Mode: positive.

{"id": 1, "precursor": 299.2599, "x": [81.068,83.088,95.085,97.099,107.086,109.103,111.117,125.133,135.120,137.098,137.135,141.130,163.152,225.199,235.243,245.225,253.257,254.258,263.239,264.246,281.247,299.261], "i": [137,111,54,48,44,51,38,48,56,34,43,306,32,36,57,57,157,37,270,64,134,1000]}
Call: The ion is C18H35O3+. This scan alone may not settle the call. tR 8.7 min.

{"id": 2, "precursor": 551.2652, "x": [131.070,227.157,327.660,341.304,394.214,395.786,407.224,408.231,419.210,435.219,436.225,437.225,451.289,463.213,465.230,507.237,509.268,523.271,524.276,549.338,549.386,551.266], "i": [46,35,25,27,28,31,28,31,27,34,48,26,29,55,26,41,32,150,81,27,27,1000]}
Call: Neutral losses: CO to 523.271, C12H20O10 to 227.157. No confident formula. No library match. tR 8.9 min.

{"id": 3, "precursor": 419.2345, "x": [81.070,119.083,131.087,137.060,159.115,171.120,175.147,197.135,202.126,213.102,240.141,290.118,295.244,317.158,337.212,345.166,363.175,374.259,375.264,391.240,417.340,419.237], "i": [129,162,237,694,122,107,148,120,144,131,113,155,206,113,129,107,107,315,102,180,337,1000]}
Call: Neutral losses: CO to 391.240. Fragments with one fitting formula: 131.087 C10H11+. No confident formula. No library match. tR 9.0 min.

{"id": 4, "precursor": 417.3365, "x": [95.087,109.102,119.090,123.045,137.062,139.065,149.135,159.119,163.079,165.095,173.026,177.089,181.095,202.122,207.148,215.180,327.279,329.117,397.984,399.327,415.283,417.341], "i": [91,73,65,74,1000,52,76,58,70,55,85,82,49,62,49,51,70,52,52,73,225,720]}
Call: Tentative composition C27H45O3+. This scan alone may not settle the call. Some main peaks are unassigned, so the spectrum may be mixed. tR 8.9 min.

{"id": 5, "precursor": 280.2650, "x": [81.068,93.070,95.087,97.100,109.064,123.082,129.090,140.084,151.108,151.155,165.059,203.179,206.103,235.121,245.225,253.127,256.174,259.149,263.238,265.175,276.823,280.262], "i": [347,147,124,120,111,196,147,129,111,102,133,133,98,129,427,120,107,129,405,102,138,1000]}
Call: Neutral losses: NH3 to 263.238. Fragments with one fitting formula: 123.082 C8H11O+, 97.100 C7H13+, 95.087 C7H11+. No confident formula. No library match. tR 8.9 min.

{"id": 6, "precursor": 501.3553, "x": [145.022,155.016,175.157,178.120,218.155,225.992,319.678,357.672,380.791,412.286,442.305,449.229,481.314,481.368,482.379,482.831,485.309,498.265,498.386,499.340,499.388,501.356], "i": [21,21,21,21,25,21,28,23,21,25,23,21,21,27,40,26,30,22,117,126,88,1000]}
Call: No confident formula. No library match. tR 8.7 min.

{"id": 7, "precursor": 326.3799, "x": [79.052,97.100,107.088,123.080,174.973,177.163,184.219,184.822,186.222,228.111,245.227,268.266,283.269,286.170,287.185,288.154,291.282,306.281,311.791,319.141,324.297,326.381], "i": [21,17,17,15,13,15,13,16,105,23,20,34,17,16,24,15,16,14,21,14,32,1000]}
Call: [M]+ of C22H48N; a weak lead is Didecyl-dimethylammonium, CCCCCCCCCC[N+](C)(C)CCCCCCCCCC or something close to it. tR 8.7 min.

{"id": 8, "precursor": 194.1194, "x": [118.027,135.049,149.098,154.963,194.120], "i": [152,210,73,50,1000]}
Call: Tentative composition C11H16NO2+. This scan alone may not settle the call. tR 8.9 min.

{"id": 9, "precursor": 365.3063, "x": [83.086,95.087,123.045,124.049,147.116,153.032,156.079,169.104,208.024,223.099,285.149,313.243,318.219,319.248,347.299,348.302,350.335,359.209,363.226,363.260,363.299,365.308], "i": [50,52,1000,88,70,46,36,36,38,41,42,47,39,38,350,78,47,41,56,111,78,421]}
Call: Ion C23H41O3+, likely [M+H]+ of C23H40O3; structure open. tR 8.8 min.
Assigned peaks: m/z 365.308 precursor; m/z 123.045 C7H7O2+; m/z 95.087 C7H11+; m/z 83.086 C6H11+

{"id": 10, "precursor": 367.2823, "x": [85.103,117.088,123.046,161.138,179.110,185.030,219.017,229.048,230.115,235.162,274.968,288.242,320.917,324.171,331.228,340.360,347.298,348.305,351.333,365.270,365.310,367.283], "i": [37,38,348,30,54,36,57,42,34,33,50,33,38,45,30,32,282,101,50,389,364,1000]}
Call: Fragments with one fitting formula: 123.046 C7H7O2+, 85.103 C6H13+. No confident formula. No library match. tR 8.9 min.

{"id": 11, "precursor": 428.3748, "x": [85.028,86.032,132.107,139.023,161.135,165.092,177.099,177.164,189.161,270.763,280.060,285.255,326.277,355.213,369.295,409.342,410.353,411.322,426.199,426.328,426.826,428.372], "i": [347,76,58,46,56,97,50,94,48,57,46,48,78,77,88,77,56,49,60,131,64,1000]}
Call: Tentative composition C25H50NO4+. tR 8.9 min.

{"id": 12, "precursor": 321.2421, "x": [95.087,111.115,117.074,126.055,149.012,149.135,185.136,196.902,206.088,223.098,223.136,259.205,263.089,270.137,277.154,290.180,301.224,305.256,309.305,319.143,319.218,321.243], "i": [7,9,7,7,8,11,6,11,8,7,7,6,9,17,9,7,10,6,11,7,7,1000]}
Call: Tentative composition C20H33O3+. This scan alone may not settle the call. tR 8.8 min.

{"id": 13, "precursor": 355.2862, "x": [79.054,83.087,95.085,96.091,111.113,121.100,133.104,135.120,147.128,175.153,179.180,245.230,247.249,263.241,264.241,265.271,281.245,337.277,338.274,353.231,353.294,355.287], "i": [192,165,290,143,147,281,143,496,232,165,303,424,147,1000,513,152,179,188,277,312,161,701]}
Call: The ion is C21H39O4+. Some main peaks are unassigned, so the spectrum may be mixed. tR 9.0 min.

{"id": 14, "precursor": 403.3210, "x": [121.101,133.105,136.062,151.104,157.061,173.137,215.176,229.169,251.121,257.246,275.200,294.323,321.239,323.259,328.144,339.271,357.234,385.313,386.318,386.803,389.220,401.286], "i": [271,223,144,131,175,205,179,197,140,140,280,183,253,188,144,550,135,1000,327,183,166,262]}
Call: The ion is C26H43O3+. tR 8.6 min.

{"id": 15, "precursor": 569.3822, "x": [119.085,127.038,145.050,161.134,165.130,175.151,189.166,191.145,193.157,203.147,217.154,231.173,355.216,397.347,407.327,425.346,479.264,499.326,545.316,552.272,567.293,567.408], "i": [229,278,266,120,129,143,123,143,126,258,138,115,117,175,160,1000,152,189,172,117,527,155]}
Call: Neutral losses: C6H10O5 to 407.327. Fragments with one fitting formula: 161.134 C12H17+. No confident formula. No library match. tR 8.8 min.

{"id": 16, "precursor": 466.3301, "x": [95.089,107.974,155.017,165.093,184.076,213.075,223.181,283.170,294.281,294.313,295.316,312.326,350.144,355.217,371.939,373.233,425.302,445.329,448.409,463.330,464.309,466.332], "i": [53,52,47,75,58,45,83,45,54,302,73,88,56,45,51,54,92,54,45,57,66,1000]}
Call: Tentative composition C23H49NO6P+. tR 8.7 min.

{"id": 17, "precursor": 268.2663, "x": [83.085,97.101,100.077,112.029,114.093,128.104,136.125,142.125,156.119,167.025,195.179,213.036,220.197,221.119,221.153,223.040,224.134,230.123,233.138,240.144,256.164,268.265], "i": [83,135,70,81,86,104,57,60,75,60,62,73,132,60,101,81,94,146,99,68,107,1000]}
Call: Tentative composition C17H34NO+. This scan alone may not settle the call. tR 8.9 min.

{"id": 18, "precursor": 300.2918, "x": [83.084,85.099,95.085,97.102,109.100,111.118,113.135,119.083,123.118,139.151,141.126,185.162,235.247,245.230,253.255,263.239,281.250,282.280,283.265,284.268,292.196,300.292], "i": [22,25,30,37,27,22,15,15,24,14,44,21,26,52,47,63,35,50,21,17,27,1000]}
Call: The ion is C18H38NO2+. tR 8.9 min.

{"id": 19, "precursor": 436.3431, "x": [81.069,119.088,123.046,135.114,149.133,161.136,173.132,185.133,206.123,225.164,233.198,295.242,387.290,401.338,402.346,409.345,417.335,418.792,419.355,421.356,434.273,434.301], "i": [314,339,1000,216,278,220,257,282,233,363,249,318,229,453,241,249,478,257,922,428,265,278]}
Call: Tentative composition C26H46NO4+. Some main peaks are unassigned, so the spectrum may be mixed. tR 9.0 min.

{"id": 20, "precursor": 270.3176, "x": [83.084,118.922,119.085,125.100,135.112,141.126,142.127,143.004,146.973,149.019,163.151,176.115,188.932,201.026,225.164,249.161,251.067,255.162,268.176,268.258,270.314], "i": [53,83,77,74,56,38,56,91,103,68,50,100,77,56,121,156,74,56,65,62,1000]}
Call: No confident formula. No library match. tR 8.9 min.

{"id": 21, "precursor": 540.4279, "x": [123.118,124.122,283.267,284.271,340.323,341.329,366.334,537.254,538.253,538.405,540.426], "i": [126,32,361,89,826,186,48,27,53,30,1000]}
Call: Ion C31H58NO6+, likely [M+H]+ of C31H57NO6; structure open. Class: Fatty Acyls. tR 8.7 min.
Assigned peaks: m/z 540.426 precursor; m/z 340.323 C21H42NO2+; m/z 123.118 C9H15+
Ranked candidates for C31H57NO6 [M+H]+: CCCCCCCCCCCCCCCC(=O)OCCN1C(C)(C)CC(OC(=O)CCC(=O)O)CC1(C)C (in silico): 0.23; something else: 0.77

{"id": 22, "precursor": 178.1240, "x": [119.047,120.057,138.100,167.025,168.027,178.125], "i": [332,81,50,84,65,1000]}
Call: The ion is C11H16NO+. This scan alone may not settle the call. tR 8.7 min.

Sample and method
Organism or sample type: Mus musculus
Instrument: maXis
Preparation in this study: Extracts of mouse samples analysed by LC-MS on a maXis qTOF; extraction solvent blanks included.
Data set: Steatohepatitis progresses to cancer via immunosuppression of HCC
